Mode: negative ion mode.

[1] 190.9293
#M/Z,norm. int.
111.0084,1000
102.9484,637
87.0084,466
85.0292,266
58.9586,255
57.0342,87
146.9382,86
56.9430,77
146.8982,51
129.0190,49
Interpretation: Reads as inorganic or metal-containing ion. The spectrum may be mixed. Observed at 128 s. Energy setting: 35.

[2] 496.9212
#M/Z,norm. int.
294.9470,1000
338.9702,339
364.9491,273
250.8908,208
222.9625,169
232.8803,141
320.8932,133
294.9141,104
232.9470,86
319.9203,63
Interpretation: Reads as inorganic or metal-containing ion. Observed at 122 s. Energy setting: 35.

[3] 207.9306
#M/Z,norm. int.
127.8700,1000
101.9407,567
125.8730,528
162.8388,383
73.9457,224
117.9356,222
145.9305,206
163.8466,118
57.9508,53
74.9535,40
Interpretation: Reads as inorganic or metal-containing ion. Observed at 137 s. Energy setting: 35.

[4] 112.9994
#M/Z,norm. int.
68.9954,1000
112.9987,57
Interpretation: Best ion formula, uncertain: C3HN2O3-. A better scan would help confirm this. Much of the strong signal is not assigned to this ion. The spectrum may be mixed. Observed at 131 s. Energy setting: 35.

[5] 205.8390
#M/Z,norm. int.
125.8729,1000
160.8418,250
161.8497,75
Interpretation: Reads as inorganic or metal-containing ion. Observed at 117 s. Energy setting: 35.

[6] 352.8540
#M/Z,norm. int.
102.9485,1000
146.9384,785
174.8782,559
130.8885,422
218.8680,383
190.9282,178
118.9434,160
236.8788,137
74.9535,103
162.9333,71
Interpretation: Reads as inorganic or metal-containing ion. Observed at 113 s. Energy setting: 35.

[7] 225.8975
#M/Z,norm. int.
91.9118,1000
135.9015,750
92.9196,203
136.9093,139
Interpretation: Reads as inorganic or metal-containing ion. Observed at 115 s. Energy setting: 35.

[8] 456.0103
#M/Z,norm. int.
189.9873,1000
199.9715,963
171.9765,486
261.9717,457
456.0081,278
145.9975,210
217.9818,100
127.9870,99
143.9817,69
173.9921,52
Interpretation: Reads as inorganic or metal-containing ion. Observed at 122 s. Energy setting: 35.

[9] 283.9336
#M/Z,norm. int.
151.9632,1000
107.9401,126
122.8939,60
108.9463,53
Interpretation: Reads as inorganic or metal-containing ion. Observed at 120 s. Energy setting: 35.

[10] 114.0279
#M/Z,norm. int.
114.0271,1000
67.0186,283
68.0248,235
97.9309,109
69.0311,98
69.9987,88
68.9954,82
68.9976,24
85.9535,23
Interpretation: No annotation. Observed at 120 s. Energy setting: 35.

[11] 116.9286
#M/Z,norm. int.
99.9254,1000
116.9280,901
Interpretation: Reads as inorganic or metal-containing ion. A better scan would help confirm this. Observed at 138 s. Energy setting: 35.

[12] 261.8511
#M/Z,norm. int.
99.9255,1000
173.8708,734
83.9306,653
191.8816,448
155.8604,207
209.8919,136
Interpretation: Reads as inorganic or metal-containing ion. Observed at 113 s. Energy setting: 35.

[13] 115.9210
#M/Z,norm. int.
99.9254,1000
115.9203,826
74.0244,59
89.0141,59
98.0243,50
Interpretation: Not annotated. Observed at 128 s. Energy setting: 35.

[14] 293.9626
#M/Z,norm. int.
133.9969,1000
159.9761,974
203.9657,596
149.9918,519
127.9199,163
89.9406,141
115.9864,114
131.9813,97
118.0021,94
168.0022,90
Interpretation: Reads as inorganic or metal-containing ion. Observed at 125 s. Energy setting: 35.

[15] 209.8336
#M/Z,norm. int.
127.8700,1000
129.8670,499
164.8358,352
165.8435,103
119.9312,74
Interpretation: Reads as inorganic or metal-containing ion. Observed at 112 s. Energy setting: 35.

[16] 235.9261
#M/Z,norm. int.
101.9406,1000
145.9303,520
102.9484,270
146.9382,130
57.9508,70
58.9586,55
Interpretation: Reads as inorganic or metal-containing ion. Observed at 116 s. Energy setting: 35.

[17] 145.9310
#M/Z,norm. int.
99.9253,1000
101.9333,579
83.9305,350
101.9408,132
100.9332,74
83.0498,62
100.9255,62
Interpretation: Reads as inorganic or metal-containing ion. Observed at 145 s. Energy setting: 35.

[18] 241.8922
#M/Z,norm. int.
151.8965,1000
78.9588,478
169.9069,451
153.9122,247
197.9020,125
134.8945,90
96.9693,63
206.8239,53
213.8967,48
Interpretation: Reads as inorganic or metal-containing ion. Observed at 114 s. Energy setting: 35.

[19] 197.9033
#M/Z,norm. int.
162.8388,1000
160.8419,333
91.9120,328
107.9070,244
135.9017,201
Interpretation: Reads as inorganic or metal-containing ion. The spectrum may be mixed. Observed at 152 s. Energy setting: 35.

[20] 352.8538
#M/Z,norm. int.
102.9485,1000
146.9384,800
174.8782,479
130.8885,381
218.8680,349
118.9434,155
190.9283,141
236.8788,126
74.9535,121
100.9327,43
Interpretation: Reads as inorganic or metal-containing ion. Observed at 139 s. Energy setting: 35.

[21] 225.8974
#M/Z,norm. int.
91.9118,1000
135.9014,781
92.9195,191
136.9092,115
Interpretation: Reads as inorganic or metal-containing ion. Observed at 139 s. Energy setting: 35.

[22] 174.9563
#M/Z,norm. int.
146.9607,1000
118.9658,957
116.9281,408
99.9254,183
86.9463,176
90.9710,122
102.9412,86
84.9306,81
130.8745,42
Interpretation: Reads as calcium adduct ion (CaC3H3O6-). Observed at 150 s. Energy setting: 35.

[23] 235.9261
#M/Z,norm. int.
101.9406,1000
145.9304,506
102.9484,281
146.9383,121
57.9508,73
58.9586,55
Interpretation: Reads as inorganic or metal-containing ion. Observed at 138 s. Energy setting: 35.

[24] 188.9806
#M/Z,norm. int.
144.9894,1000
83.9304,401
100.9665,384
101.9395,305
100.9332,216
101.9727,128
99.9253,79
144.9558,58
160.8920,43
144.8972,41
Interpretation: Reads as inorganic or metal-containing ion. Observed at 121 s. Energy setting: 35.

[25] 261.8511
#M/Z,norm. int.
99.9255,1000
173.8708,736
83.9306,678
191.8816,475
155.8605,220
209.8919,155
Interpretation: Reads as inorganic or metal-containing ion. Observed at 137 s. Energy setting: 35.

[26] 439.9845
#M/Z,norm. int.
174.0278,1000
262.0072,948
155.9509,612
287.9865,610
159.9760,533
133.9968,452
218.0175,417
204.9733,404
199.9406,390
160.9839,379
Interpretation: Reads as iron adduct ion (FeC11H16N2O11S-). Observed at 127 s. Energy setting: 35.

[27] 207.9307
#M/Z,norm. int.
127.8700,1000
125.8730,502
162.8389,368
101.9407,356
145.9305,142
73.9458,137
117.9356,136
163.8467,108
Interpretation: Reads as inorganic or metal-containing ion. The spectrum may be mixed. Observed at 115 s. Energy setting: 35.

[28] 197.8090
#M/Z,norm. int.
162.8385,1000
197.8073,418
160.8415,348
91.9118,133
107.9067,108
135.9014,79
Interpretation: Reads as inorganic or metal-containing ion. Observed at 117 s. Energy setting: 35.

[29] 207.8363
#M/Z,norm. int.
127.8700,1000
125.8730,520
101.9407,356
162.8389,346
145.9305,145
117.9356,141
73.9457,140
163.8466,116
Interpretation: Reads as inorganic or metal-containing ion. Observed at 114 s. Energy setting: 35.

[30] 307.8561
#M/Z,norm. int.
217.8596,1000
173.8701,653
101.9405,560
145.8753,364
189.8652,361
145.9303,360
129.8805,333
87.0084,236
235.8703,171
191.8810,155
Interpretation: Reads as inorganic or metal-containing ion. Observed at 153 s. Energy setting: 35.

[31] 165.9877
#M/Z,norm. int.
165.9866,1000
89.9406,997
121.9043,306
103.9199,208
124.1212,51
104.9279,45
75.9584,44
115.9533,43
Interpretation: Reads as inorganic or metal-containing ion. Observed at 127 s. Energy setting: 35.

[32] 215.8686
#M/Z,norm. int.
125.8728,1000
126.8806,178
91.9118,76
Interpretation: Reads as inorganic or metal-containing ion. Observed at 140 s. Energy setting: 35.

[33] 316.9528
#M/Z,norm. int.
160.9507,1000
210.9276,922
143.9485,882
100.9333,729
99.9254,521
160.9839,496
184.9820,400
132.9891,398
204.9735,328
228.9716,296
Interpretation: Reads as inorganic or metal-containing ion. Observed at 123 s. Energy setting: 35.

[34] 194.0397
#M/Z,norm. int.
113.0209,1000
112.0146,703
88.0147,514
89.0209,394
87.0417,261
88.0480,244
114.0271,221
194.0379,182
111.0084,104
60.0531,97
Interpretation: Reads as magnesium adduct ion (MgC3H10N2O6-). Observed at 121 s. Energy setting: 35.

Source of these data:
Organism: Homo sapiens
Instrument: Thermo Orbitrap Fusion Lumos Tribrid
Preparation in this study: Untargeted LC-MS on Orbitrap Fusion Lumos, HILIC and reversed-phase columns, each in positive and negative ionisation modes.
This injection: method: reversed-phase negative mode; material: pre-infusion CD19 CAR-T cells; clinical group: leukemia; outcome: Short term responders; sample source: CAR-T cells
Title: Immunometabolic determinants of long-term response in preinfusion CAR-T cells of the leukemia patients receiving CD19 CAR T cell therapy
